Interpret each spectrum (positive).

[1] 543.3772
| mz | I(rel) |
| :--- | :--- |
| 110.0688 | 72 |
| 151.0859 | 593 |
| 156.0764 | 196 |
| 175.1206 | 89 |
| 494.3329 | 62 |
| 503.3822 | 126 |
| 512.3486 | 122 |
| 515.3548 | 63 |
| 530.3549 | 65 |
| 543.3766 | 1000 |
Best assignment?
Tentative composition C30H52N2NaO5+. A better scan would help confirm this. Retention time: 4.3 min.

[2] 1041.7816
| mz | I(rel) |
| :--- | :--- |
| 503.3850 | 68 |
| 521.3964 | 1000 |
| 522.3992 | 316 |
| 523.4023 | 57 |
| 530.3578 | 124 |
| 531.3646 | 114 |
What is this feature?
Ion formula C60H105N4O10+; adduct and structure open. This ion alone may not settle the call. Much of the strong signal is not assigned to this ion. Retention time: 4.3 min.

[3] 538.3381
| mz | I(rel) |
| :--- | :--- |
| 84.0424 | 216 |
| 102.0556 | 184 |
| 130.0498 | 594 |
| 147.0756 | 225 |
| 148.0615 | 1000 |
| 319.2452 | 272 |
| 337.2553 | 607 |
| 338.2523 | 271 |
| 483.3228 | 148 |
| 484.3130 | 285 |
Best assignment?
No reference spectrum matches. No formula scored well. Small ions: 130.0498 C5H8NO3+, 102.0556 C4H8NO2+. Retention time: 4.3 min.

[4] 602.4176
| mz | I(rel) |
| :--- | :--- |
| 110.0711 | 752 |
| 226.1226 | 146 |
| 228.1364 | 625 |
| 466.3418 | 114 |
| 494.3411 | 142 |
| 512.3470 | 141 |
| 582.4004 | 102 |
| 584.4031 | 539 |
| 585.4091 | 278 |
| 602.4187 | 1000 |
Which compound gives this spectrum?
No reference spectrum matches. No formula scored well. Small ions: 110.0711 C5H8N3+. Retention time: 4.4 min.

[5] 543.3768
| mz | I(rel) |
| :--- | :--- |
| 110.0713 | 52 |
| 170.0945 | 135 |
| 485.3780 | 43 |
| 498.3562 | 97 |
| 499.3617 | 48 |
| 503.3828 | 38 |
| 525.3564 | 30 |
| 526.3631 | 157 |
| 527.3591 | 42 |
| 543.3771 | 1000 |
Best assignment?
Ion formula C30H52N2NaO5+; adduct and structure open. Class: Steroids and steroid derivatives. Estimated probability 0.99. Retention time: 4.4 min.
Fragment ions: m/z 170.0945 C10H13NNa+; m/z 485.3780 C30H49N2O3+; m/z 498.3562 C29H49NNaO4+; m/z 527.3591 C30H50NNaO5+•; m/z 543.3771 C30H52N2NaO5+ (precursor)

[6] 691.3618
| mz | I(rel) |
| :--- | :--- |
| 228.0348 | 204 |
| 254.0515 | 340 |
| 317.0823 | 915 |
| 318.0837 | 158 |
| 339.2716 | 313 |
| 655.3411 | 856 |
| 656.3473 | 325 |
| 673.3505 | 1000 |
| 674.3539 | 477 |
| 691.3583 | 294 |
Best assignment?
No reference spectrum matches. No formula scored well. Neutral losses: H2O to 673.3505, 2 H2O to 655.3411. Retention time: 4.5 min.

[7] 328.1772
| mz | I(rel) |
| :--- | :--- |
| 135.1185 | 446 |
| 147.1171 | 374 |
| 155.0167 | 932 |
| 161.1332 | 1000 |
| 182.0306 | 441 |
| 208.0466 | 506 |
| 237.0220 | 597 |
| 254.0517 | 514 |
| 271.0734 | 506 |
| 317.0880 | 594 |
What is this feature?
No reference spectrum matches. No formula scored well. Small ions: 161.1332 C12H17+, 147.1171 C11H15+. Retention time: 4.5 min.

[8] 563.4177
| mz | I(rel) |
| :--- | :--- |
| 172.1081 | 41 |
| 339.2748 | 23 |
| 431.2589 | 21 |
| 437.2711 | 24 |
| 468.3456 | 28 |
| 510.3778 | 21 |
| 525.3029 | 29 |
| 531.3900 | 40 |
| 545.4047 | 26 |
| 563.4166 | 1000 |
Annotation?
Ion formula C31H55N4O5+; adduct and structure open. A better scan would help confirm this. Retention time: 4.5 min.

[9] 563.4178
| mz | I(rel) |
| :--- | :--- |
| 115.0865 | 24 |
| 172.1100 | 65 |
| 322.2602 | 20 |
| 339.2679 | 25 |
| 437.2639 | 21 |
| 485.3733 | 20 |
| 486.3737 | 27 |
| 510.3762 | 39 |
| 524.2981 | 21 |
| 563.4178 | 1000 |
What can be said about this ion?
Likely formula C31H54N4O5 ([M+H]+, ion C31H55N4O5+). Class: Steroids and steroid derivatives. A better scan would help confirm this. Estimated probability 0.88. Retention time: 4.6 min.
Ranked candidates for C31H54N4O5 [M+H]+: COC(=O)C(CCCNC(=N)N)NC(=O)CCC(C)C1CCC2C3CC(O)C4CC(O)CCC4(C)C3CCC12C (in silico): 0.06; COC(=O)C(CCCNC(=N)N)NC(=O)CCC(C)C1CCC2C3C(O)CC4CC(O)CCC4(C)C3CCC12C (in silico): 0.06; other: 0.88
Fragment ions: m/z 115.0865 C5H11N2O+; m/z 322.2602 C16H36NO5+; m/z 486.3737 C29H48N3O3+; m/z 510.3762 C27H50N4O5+•; m/z 563.4178 C31H55N4O5+ (precursor)

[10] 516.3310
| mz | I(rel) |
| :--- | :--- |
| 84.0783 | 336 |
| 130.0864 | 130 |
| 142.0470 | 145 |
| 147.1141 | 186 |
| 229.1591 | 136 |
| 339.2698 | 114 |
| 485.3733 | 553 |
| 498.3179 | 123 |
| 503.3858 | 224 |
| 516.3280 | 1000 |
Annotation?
Tentative composition C28H47NNaO6+. Retention time: 4.6 min.

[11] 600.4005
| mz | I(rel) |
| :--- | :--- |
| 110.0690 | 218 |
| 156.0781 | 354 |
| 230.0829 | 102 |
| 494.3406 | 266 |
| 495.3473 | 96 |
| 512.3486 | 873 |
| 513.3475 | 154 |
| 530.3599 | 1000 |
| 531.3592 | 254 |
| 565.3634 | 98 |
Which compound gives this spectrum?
Tentative composition C34H54N3O6+. Estimated probability 0.53. Retention time: 4.6 min.
Fragment ions: m/z 156.0781 C6H10N3O2+; m/z 230.0829 C13H12NO3+; m/z 494.3406 C30H44N3O3+; m/z 512.3486 C30H46N3O4+; m/z 530.3599 C30H48N3O5+; m/z 565.3634 C34H49N2O5+

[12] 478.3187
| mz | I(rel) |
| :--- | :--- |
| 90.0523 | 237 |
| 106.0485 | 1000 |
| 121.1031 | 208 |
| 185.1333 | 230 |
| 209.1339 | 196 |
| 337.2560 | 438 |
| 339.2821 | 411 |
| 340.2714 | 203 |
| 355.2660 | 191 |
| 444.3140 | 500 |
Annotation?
Ion formula C27H44NO6+; adduct and structure open. Retention time: 4.6 min.

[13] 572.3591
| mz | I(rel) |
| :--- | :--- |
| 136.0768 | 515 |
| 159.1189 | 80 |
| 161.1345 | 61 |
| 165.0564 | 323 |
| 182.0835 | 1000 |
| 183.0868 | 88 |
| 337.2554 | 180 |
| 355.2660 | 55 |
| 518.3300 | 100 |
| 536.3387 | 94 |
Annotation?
Ion formula C33H50NO7+; adduct and structure open. A better scan would help confirm this. Retention time: 4.7 min.

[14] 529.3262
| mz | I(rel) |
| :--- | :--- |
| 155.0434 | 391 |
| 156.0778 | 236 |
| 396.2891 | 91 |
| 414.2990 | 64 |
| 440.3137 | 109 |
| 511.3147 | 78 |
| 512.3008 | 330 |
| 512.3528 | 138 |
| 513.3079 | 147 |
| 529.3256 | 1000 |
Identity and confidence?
Likely Asn-UDCA, CC(CCC(=O)NC(CC(N)=O)C(=O)O)C1CCC2C3C(O)CC4CC(O)CCC4(C)C3CCC12C or a close isomer (C28H46N2O6, [M+Na]+). Class: Steroids and steroid derivatives. Estimated probability 0.88. Retention time: 4.8 min.
Ranked candidates for C28H46N2O6 [M+Na]+: Asn-UDCA, CC(CCC(=O)NC(CC(N)=O)C(=O)O)C1CCC2C3C(O)CC4CC(O)CCC4(C)C3CCC12C: 0.21; other: 0.79
Fragment ions: m/z 155.0434 C4H8N2NaO3+; m/z 156.0778 C9H11NNa+; m/z 440.3137 C26H43NNaO3+; m/z 511.3147 C28H44N2NaO5+; m/z 512.3008 C28H43NNaO6+; m/z 513.3079 C28H44NNaO6+•; m/z 529.3256 C28H46N2NaO6+ (precursor)

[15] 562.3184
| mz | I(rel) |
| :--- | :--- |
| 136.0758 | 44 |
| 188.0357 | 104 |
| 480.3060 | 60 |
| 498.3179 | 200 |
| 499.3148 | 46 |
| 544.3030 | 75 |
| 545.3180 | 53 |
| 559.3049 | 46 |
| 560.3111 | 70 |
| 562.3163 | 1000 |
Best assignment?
Tentative composition C29H49NNaO6S+. Class: Steroids and steroid derivatives. Estimated probability 0.80. Retention time: 4.9 min.
Fragment ions: m/z 136.0758 C8H10NO+; m/z 498.3179 C28H45NNaO5+; m/z 545.3180 C29H48NNaO5S+•

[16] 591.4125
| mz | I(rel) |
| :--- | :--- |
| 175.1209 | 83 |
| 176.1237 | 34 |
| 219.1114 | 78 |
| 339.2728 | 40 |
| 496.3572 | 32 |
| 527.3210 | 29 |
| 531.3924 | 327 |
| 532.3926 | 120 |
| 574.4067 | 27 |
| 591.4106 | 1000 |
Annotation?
Likely formula C32H54N4O6 ([M+H]+, ion C32H55N4O6+). Class: Steroids and steroid derivatives. A better scan would help confirm this. Estimated probability 0.89. Retention time: 4.9 min.
Ranked candidates for C32H54N4O6 [M+H]+: CC(=O)OC1CCC2(C)C(CCC3C2CC(O)C2(C)C(C(C)CCC(=O)NC(CCCNC(=N)N)C(=O)O)CCC32)C1 (in silico): 0.07; CC(=O)OC1CC2CC(O)CCC2(C)C2CCC3(C)C(C(C)CCC(=O)NC(CCCNC(=N)N)C(=O)O)CCC3C12 (in silico): 0.06; CC(=O)OC1CCC2(C)C(C1)CC(O)C1C2CCC2(C)C(C(C)CCC(=O)NC(CCCNC(=N)N)C(=O)O)CCC12 (in silico): 0.05; other: 0.82
Fragment ions: m/z 496.3572 C30H46N3O3+; m/z 531.3924 C30H51N4O4+; m/z 591.4106 C32H55N4O6+ (precursor)

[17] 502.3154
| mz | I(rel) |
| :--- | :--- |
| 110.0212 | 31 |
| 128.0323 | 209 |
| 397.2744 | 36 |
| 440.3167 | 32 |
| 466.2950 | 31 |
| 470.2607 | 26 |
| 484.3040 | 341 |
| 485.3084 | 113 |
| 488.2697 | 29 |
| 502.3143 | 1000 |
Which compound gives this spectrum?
Likely Ser-DCA, CC(CCC(=O)NC(CO)C(=O)O)C1CCC2C3CCC4CC(O)CCC4(C)C3CC(O)C12C or a close isomer (C27H45NO6, [M+Na]+). Class: Steroids and steroid derivatives. Estimated probability 0.76. Retention time: 5.0 min.
Fragment ions: m/z 110.0212 C3H5NNaO2+; m/z 128.0323 C3H7NNaO3+; m/z 440.3167 C26H43NNaO3+; m/z 484.3040 C27H43NNaO5+; m/z 502.3143 C27H45NNaO6+ (precursor)

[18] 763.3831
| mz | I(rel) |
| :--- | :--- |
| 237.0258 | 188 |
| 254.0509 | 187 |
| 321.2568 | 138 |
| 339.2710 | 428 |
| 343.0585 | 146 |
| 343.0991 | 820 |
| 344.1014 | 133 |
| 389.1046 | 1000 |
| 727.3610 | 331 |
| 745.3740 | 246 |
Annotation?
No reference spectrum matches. No formula scored well. Neutral losses: H2O to 745.3740, 2 H2O to 727.3610. Retention time: 5.3 min.

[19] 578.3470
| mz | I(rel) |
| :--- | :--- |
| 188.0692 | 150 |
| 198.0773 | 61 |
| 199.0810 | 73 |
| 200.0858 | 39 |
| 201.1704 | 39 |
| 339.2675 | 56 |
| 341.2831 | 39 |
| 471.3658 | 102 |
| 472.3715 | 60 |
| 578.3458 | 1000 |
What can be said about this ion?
Tentative composition C33H49NNaO6+. A better scan would help confirm this. Estimated probability 0.78. Retention time: 5.4 min.
Fragment ions: m/z 188.0692 C9H11NNaO2+; m/z 198.0773 C9H12NO4+; m/z 578.3458 C33H49NNaO6+ (precursor)

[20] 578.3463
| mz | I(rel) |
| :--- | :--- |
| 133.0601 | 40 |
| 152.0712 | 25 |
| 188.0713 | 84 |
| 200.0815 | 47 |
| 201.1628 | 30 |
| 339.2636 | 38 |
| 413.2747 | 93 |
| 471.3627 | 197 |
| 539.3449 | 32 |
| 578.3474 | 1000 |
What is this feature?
Tentative composition C33H49NNaO6+. A better scan would help confirm this. Estimated probability 0.78. Retention time: 5.4 min.
Fragment ions: m/z 152.0712 C8H10NO2+; m/z 188.0713 C11H10NO2+; m/z 200.0815 C11H13NaO2+•; m/z 471.3627 C32H48NaO+; m/z 578.3474 C33H49NNaO6+ (precursor)

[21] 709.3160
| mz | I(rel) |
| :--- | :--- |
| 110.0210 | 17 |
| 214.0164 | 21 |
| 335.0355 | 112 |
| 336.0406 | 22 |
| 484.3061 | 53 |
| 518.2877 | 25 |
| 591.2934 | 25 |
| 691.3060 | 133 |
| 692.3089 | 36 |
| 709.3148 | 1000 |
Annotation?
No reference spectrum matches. Formula candidates: C29H49N4O16+ (score 0.15, explains 95%). Neutral losses: H2O to 691.3060. Retention time: 5.7 min.

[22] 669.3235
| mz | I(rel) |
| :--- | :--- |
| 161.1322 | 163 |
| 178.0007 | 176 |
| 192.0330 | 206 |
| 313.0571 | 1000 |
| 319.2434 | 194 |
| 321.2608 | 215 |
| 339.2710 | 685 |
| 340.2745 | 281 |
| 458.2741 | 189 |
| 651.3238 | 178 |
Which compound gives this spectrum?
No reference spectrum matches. No formula scored well. Retention time: 5.7 min.

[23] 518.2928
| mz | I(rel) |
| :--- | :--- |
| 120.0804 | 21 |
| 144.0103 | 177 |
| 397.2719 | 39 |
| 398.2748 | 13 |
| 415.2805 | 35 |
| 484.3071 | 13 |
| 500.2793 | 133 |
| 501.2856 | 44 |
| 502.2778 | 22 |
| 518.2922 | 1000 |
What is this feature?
Tentative composition C27H45NNaO5S+. Class: Steroids and steroid derivatives. A better scan would help confirm this. Estimated probability 0.89. Retention time: 5.7 min.
Fragment ions: m/z 120.0804 C8H10N+; m/z 144.0103 C3H7NNaO2S+; m/z 397.2719 C24H38NaO3+; m/z 415.2805 C24H40NaO4+; m/z 484.3071 C27H43NNaO5+; m/z 500.2793 C27H43NNaO4S+; m/z 518.2922 C27H45NNaO5S+ (precursor)

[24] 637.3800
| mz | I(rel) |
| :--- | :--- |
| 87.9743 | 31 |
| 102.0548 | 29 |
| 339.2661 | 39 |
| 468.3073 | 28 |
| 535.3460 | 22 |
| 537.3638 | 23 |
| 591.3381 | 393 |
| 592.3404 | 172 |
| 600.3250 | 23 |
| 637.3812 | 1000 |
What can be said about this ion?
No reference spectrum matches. No formula scored well. Neutral losses: C2H6O to 591.3381. Small ions: 102.0548 C4H8NO2+. Retention time: 5.8 min.

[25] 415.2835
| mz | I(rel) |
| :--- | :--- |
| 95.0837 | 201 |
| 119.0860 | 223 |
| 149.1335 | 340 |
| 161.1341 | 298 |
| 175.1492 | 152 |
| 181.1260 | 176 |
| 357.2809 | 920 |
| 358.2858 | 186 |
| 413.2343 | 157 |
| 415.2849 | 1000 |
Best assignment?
Likely ChenoDeoxyCholic acid, CC(CCC(=O)O)C1CCC2C3C(O)CC4CC(O)CCC4(C)C3CCC12C or a close isomer (C24H40O4, [M+Na]+). Class: Steroids and steroid derivatives. Estimated probability 0.83. Retention time: 6.1 min.
Ranked candidates for C24H40O4 [M+Na]+: 1beta,3alpha-Dihydroxy-5beta-cholan-24-oic Acid, CC(CCC(=O)O)C1CCC2C3CCC4CC(O)CC(O)C4(C)C3CCC12C: 0.07; CC(CCC(=O)O)C1CCC2C3CCC4CC(O)CCC4(C)C3C(O)CC12C: 0.06; ChenoDeoxyCholic acid, CC(CCC(=O)O)C1CCC2C3C(O)CC4CC(O)CCC4(C)C3CCC12C: 0.06; Hyodeoxycholic acid, CC(CCC(=O)O)C1CCC2C3CC(O)C4CC(O)CCC4(C)C3CCC12C: 0.04; other: 0.77
Fragment ions: m/z 119.0860 C9H11+; m/z 149.1335 C11H17+; m/z 175.1492 C13H19+; m/z 357.2809 C24H37O2+; m/z 415.2849 C24H40NaO4+ (precursor)

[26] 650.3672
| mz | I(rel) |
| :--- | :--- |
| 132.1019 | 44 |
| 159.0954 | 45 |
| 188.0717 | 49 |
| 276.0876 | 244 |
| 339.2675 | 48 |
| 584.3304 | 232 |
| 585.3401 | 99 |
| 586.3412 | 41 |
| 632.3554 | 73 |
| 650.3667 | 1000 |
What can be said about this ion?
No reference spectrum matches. Formula candidates: C33H52N3O10+ (score 0.13, explains 92%). Neutral losses: H2O to 632.3554. Retention time: 6.3 min.

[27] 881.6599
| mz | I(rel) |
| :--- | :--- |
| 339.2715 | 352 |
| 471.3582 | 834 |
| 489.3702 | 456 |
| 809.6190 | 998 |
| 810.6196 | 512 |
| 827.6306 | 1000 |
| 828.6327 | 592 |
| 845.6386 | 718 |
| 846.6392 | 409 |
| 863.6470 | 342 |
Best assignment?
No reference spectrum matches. No formula scored well. Neutral losses: H2O to 863.6470, 2 H2O to 845.6386, 3 H2O to 827.6306. Retention time: 6.4 min.

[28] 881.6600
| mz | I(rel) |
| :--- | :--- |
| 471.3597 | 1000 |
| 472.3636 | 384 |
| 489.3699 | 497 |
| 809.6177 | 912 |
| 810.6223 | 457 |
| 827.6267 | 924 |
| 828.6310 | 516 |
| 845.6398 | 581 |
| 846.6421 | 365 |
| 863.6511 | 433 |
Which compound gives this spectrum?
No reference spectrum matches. No formula scored well. Neutral losses: H2O to 863.6511, 2 H2O to 845.6398, 3 H2O to 827.6267. Retention time: 6.4 min.

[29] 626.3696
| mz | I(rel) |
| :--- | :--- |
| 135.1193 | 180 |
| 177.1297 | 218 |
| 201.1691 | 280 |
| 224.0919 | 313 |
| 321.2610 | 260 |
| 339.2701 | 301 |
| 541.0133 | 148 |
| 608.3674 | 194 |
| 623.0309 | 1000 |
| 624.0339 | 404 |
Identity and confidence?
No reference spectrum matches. No formula scored well. Retention time: 6.4 min.

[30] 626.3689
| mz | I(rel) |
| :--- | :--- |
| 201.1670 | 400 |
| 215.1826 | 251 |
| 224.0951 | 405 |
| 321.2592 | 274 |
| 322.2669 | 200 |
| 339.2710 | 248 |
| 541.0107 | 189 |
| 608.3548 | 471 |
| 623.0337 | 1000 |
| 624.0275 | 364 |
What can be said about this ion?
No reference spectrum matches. No formula scored well. Retention time: 6.4 min.

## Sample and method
Instrument: maXis
Sample metadata: material: synthetic conjugated bile acid mixture (bile acids CA, CDCA, DCA, HDCA, UDCA, muricholic acids with amino acids); method: maXis Q-ToF LC-MS/MS; run type: standard
Study: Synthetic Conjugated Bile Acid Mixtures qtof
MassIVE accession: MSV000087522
